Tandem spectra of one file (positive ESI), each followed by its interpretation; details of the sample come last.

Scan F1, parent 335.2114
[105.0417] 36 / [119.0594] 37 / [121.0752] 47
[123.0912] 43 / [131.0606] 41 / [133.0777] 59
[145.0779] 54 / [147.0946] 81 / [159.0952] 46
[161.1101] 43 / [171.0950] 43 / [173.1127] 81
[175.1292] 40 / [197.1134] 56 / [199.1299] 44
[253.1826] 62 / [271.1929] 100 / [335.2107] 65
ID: Low-mass fragments fit 131.0606 C8H7N2+, 123.0912 C7H11N2+. Observed at 276 s.

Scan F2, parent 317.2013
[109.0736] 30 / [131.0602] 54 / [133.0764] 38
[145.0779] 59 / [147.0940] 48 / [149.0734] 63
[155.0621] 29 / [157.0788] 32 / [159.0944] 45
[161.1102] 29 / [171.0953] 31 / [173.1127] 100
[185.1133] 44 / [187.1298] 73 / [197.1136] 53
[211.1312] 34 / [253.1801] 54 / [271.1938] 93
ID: Low-mass fragments fit 133.0764 C8H9N2+, 131.0602 C8H7N2+. Observed at 279 s.

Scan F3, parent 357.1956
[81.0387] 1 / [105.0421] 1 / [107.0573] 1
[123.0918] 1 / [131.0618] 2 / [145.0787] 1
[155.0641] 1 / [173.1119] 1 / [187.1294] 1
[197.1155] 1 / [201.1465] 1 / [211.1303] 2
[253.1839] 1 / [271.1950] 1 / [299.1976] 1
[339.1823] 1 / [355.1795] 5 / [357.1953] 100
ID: Neutral losses: C3H2O3 to 271.1950. Low-mass fragments fit 123.0918 C7H11N2+. Observed at 278 s.

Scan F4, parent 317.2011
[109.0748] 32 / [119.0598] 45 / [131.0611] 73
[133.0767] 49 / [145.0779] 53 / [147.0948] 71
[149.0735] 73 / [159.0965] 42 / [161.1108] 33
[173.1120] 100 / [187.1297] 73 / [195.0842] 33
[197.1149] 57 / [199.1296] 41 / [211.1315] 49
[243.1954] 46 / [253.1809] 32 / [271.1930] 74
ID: No confident match or formula. Observed at 277 s.

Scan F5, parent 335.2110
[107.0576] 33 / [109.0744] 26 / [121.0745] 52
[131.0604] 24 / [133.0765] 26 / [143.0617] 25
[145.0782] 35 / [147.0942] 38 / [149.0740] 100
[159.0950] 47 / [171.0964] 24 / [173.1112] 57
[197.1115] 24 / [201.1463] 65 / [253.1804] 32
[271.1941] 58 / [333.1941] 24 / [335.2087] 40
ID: Neutral losses: CH2O2 + H2O to 271.1941. Low-mass fragments fit 133.0765 C8H9N2+, 131.0604 C8H7N2+. Observed at 273 s.

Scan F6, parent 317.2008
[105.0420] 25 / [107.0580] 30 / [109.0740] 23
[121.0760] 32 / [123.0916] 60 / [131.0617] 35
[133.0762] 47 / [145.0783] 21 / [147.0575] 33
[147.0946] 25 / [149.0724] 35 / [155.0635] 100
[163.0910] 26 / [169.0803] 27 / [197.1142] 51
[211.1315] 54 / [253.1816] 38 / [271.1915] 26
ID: Low-mass fragments fit 133.0762 C8H9N2+, 123.0916 C7H11N2+, 121.0760 C7H9N2+. Observed at 272 s.

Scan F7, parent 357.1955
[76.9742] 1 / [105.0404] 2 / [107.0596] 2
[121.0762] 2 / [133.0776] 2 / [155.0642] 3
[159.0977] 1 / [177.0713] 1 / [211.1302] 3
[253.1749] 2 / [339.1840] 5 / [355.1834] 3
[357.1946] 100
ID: Neutral losses: H2O to 339.1840. Low-mass fragments fit 121.0762 C7H9N2+. Observed at 274 s.

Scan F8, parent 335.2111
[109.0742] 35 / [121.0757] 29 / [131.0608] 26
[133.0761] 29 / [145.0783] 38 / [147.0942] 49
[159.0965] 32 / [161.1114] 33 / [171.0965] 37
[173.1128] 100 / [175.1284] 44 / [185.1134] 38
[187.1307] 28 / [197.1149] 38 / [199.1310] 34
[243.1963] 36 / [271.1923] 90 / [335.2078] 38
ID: Low-mass fragments fit 133.0761 C8H9N2+, 131.0608 C8H7N2+, 121.0757 C7H9N2+. Observed at 277 s.

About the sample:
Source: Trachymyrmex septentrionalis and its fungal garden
Acquired on: impact HD
Sample: extract: dichloromethane:methanol 2:1; latitude and longitude as deposited: 34.93 N, 79.35 W; material: fungus garden
Data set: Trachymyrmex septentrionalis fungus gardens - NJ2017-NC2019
